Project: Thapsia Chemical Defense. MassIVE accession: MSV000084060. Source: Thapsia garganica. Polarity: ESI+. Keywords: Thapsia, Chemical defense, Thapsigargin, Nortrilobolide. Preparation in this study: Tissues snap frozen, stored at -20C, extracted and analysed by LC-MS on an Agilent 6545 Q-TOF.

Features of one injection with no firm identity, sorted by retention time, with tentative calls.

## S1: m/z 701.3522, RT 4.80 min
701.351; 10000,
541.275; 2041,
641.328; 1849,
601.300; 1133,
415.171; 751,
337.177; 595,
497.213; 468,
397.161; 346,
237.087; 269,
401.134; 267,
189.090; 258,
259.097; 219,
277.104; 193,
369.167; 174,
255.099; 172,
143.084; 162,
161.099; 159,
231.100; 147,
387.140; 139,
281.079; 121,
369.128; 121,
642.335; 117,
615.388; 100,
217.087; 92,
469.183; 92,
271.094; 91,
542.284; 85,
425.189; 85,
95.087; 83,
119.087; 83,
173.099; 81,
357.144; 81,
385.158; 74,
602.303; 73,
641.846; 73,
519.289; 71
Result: [M+Na]+ of C36H54O12; a weak lead is CC=C(C)C(=O)OC1C(C)=C2C(C1OC(=O)CCCCCCC)C(C)(OC(=O)CCC)CC(OC(=O)CCC)C1(O)C2OC(=O)C1(C)O or something close to it. Class: Carboxylic acids and derivatives.
Assigned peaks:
m/z 119.087 C9H11+
m/z 237.087 C14H14NaO2+
m/z 259.097 C15H15O4+
m/z 425.189 C23H30NaO6+
m/z 469.183 C24H30NaO8+
m/z 497.213 C26H34NaO8+
m/z 641.328 C34H50NaO10+ loss of C2H4O2
m/z 701.351 C36H54NaO12+ precursor

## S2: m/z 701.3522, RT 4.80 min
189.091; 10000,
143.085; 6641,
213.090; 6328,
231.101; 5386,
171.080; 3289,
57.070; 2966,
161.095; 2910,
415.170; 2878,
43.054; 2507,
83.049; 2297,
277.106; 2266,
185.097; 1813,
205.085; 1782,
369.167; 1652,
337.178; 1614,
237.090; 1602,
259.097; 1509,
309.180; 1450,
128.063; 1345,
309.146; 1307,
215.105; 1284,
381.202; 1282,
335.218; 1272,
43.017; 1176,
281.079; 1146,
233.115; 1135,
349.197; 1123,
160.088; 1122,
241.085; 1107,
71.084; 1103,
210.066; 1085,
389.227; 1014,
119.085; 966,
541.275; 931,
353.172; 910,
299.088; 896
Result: Tentative composition C36H54NaO12+. A better scan would help confirm this.
Assigned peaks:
m/z 43.017 C2H3O+
m/z 43.054 C3H7+
m/z 57.070 C4H9+
m/z 71.084 C5H11+
m/z 83.049 C5H7O+
m/z 119.085 C9H11+
m/z 143.085 C11H11+
m/z 161.095 C11H13O+
m/z 171.080 C12H11O+
m/z 185.097 C13H13O+
m/z 189.091 C12H13O2+
m/z 205.085 C12H13O3+
m/z 213.090 C14H13O2+
m/z 231.101 C14H15O3+
m/z 259.097 C15H15O4+
m/z 309.180 C19H26NaO2+
m/z 389.227 C21H34NaO5+
m/z 415.170 C21H28NaO7+

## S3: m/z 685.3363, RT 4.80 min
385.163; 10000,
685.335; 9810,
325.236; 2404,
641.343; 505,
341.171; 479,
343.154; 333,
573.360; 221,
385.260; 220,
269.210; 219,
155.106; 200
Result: Tentative formulas, best first: C39H50NaO9+ (90% of fragment height). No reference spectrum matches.

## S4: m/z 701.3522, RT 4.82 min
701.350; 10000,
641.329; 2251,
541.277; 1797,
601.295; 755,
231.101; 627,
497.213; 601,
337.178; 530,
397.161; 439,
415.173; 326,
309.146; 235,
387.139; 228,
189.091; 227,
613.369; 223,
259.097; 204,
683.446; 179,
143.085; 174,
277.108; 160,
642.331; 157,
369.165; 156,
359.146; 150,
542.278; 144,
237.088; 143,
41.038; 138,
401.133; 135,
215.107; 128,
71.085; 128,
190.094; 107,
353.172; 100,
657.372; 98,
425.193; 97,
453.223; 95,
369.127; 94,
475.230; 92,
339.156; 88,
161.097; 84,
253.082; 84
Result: [M+Na]+ of C36H54O12; a weak lead is CC=C(C)C(=O)OC1C(C)=C2C(C1OC(=O)CCCCCCC)C(C)(OC(=O)CCC)CC(OC(=O)CCC)C1(O)C2OC(=O)C1(C)O or something close to it. Class: Carboxylic acids and derivatives.
Assigned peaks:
m/z 41.038 C3H5+
m/z 71.085 C5H11+
m/z 143.085 C11H11+
m/z 189.091 C12H13O2+
m/z 215.107 C14H15O2+
m/z 231.101 C14H15O3+
m/z 237.088 C14H14NaO2+
m/z 259.097 C15H15O4+
m/z 277.108 C15H17O5+
m/z 387.139 C19H24NaO7+
m/z 497.213 C26H34NaO8+
m/z 641.329 C34H50NaO10+ loss of C2H4O2
m/z 701.350 C36H54NaO12+ precursor

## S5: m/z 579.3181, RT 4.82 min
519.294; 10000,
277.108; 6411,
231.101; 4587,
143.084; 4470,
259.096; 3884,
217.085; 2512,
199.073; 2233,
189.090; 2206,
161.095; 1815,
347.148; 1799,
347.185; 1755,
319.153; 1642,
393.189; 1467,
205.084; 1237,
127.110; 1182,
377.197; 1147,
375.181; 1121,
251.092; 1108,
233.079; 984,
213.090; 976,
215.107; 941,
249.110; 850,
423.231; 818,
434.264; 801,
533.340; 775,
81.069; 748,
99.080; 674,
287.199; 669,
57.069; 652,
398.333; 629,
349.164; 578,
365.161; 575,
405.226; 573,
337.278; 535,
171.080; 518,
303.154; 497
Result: Likely formula C31H46O10 ([M+H]+, ion C31H47O10+).
Assigned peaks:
m/z 57.069 C4H9+
m/z 81.069 C6H9+
m/z 99.080 C6H11O+
m/z 127.110 C8H15O+
m/z 143.084 C11H11+
m/z 161.095 C11H13O+
m/z 171.080 C12H11O+
m/z 189.090 C12H13O2+
m/z 199.073 C13H11O2+
m/z 205.084 C12H13O3+
m/z 213.090 C14H13O2+
m/z 215.107 C14H15O2+
m/z 217.085 C13H13O3+
m/z 231.101 C14H15O3+
m/z 233.079 C13H13O4+
m/z 249.110 C14H17O4+
m/z 251.092 C13H15O5+
m/z 259.096 C15H15O4+
m/z 277.108 C15H17O5+
m/z 287.199 C19H27O2+
m/z 319.153 C18H23O5+
m/z 347.148 C19H23O6+
m/z 347.185 C20H27O5+
m/z 349.164 C19H25O6+
m/z 365.161 C19H25O7+
m/z 375.181 C21H27O6+
m/z 377.197 C21H29O6+
m/z 393.189 C21H29O7+
m/z 405.226 C23H33O6+
m/z 519.294 C29H43O8+ loss of C2H4O2

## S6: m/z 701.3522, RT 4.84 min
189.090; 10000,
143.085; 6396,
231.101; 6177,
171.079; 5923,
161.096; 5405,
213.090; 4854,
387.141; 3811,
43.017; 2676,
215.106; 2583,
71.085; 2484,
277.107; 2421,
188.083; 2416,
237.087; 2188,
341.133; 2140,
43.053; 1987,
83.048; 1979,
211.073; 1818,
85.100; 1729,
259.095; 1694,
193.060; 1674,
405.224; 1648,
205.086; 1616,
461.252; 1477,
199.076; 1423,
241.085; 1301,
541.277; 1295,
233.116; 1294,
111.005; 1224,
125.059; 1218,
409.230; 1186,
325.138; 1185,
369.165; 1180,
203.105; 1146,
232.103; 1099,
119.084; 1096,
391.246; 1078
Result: Tentative composition C36H54NaO12+. A better scan would help confirm this.
Assigned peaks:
m/z 43.017 C2H3O+
m/z 43.053 C3H7+
m/z 71.085 C5H11+
m/z 83.048 C5H7O+
m/z 85.100 C6H13+
m/z 111.005 C3H4NaO3+
m/z 119.084 C9H11+
m/z 125.059 C7H9O2+
m/z 143.085 C11H11+
m/z 161.096 C11H13O+
m/z 171.079 C12H11O+
m/z 189.090 C12H13O2+
m/z 193.060 C12H10NaO+
m/z 199.076 C13H11O2+
m/z 205.086 C12H13O3+
m/z 213.090 C14H13O2+
m/z 215.106 C14H15O2+
m/z 231.101 C14H15O3+
m/z 237.087 C14H14NaO2+
m/z 241.085 C15H13O3+
m/z 277.107 C15H17O5+
m/z 325.138 C18H22NaO4+

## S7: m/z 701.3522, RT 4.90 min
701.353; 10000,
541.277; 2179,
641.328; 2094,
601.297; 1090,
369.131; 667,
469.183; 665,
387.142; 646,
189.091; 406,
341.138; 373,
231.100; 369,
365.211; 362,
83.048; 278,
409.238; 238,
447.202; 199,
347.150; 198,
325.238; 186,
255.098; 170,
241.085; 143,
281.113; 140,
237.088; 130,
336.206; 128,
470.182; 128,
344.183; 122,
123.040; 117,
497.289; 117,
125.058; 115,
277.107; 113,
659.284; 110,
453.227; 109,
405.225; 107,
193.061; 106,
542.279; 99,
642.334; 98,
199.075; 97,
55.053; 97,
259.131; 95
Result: Likely formula C36H54O12 ([M+Na]+, ion C36H54NaO12+).
Assigned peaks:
m/z 55.053 C4H7+
m/z 83.048 C5H7O+
m/z 125.058 C5H10NaO2+
m/z 189.091 C12H13O2+
m/z 193.061 C12H10NaO+
m/z 199.075 C13H11O2+
m/z 237.088 C14H14NaO2+
m/z 241.085 C15H13O3+
m/z 255.098 C14H16NaO3+
m/z 277.107 C15H17O5+
m/z 281.113 C16H18NaO3+
m/z 325.238 C19H33O4+
m/z 347.150 C19H23O6+
m/z 365.211 C24H29O3+
m/z 409.238 C26H33O4+
m/z 447.202 C24H31O8+
m/z 469.183 C24H30NaO8+
m/z 641.328 C34H50NaO10+ loss of C2H4O2
m/z 701.353 C36H54NaO12+ precursor
Candidates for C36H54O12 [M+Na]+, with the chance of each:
CC=C(C)C(=O)OC1C(C)=C2C(C1OC(=O)CCCCCCCCC)C(C)(OC(C)=O)CC(OC(=O)CCC)C1(O)C2OC(=O)C1(C)O (in silico) 0.11
CC=C(C)C(=O)OC1C(C)=C2C(C1OC(=O)CCCCCCC)C(C)(OC(=O)CCC)CC(OC(=O)CCC)C1(O)C2OC(=O)C1(C)O 0.09
CC=C(C)C(=O)OC1C(C)=C2C(C1OC(=O)CCCCC(C)CC)C(C)(OC(C)=O)CC(OC(=O)C(C)CC)C1(O)C2OC(=O)C1(C)O 0.06
not listed 0.74

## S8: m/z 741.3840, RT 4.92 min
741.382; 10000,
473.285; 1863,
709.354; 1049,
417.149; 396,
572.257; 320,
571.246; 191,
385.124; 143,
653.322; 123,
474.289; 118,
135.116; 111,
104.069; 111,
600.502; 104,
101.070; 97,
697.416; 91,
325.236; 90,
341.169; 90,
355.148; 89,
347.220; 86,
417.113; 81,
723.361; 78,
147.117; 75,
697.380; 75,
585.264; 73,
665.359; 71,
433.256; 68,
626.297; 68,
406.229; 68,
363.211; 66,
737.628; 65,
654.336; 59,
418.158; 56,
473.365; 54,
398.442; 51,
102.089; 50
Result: Precursor loses CH4O to 709.354. Fragments with one fitting formula: 101.070 C4H9N2O+. Tentative formulas, best first: C32H53N8O12+ (93% of fragment height). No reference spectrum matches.

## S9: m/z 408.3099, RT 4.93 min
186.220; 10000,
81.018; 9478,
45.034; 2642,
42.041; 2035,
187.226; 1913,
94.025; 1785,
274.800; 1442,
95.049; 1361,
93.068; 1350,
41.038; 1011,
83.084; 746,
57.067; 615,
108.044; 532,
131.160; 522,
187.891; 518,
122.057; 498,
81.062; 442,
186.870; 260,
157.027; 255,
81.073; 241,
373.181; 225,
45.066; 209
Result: Tentative composition C24H42NO4+.
Assigned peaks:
m/z 41.038 C3H5+
m/z 45.034 C2H5O+
m/z 81.018 CH5O4+
m/z 95.049 C6H7O+
m/z 108.044 C6H6NO+
m/z 186.220 C12H28N+

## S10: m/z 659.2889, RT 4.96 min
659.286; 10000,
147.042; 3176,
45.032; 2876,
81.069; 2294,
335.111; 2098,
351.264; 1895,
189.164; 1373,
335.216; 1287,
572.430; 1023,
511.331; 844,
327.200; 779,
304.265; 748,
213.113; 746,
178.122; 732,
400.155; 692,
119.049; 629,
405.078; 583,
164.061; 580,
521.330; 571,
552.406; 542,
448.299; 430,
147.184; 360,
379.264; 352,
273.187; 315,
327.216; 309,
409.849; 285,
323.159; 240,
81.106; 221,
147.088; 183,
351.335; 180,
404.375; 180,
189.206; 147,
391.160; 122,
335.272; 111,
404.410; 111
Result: Fragments with one fitting formula: 81.069 C6H9+, 45.032 C2H5O+. No formula scored well. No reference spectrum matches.

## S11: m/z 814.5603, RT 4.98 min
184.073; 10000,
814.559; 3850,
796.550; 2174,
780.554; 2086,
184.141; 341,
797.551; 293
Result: Tentative composition C44H81NO10P+. Class: Glycerophospholipids.
Assigned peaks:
m/z 184.073 C5H15NO4P+
m/z 796.550 C44H79NO9P+ loss of H2O
m/z 814.559 C44H81NO10P+ precursor

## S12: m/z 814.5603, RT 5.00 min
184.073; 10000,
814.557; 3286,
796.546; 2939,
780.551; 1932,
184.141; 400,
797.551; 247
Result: Tentative composition C44H81NO10P+. Class: Glycerophospholipids.
Assigned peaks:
m/z 184.073 C5H15NO4P+
m/z 796.546 C44H79NO9P+ loss of H2O
m/z 814.557 C44H81NO10P+ precursor

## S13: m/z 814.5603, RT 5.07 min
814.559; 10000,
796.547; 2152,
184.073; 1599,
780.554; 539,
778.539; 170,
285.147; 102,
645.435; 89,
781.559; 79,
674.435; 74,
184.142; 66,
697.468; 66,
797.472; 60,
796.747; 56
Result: Tentative composition C44H81NO10P+. Class: Glycerophospholipids.
Assigned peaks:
m/z 184.073 C5H15NO4P+
m/z 778.539 C44H77NO8P+ loss of 2 H2O
m/z 796.547 C44H79NO9P+ loss of H2O
m/z 814.559 C44H81NO10P+ precursor

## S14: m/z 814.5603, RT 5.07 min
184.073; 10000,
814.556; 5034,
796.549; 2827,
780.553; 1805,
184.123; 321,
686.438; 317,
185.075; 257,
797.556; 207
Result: Tentative composition C44H81NO10P+. Class: Glycerophospholipids.
Assigned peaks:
m/z 184.073 C5H15NO4P+
m/z 796.549 C44H79NO9P+ loss of H2O
m/z 814.556 C44H81NO10P+ precursor

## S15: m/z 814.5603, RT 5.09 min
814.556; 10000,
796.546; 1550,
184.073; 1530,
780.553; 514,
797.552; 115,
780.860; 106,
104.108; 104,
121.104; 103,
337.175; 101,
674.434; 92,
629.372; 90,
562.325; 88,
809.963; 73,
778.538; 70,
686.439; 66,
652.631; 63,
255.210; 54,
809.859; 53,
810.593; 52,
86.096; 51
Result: Tentative composition C44H81NO10P+. Class: Glycerophospholipids.
Assigned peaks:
m/z 104.108 C5H14NO+
m/z 184.073 C5H15NO4P+
m/z 337.175 C15H30O6P+
m/z 674.434 C35H65NO9P+
m/z 686.439 C36H65NO9P+
m/z 778.538 C44H77NO8P+ loss of 2 H2O
m/z 796.546 C44H79NO9P+ loss of H2O
m/z 814.556 C44H81NO10P+ precursor

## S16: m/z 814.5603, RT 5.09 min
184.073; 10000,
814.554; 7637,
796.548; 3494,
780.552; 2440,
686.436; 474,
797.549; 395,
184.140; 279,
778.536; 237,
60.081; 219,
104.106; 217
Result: Tentative composition C44H81NO10P+. Class: Glycerophospholipids.
Assigned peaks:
m/z 184.073 C5H15NO4P+
m/z 686.436 C36H65NO9P+
m/z 796.548 C44H79NO9P+ loss of H2O
m/z 814.554 C44H81NO10P+ precursor
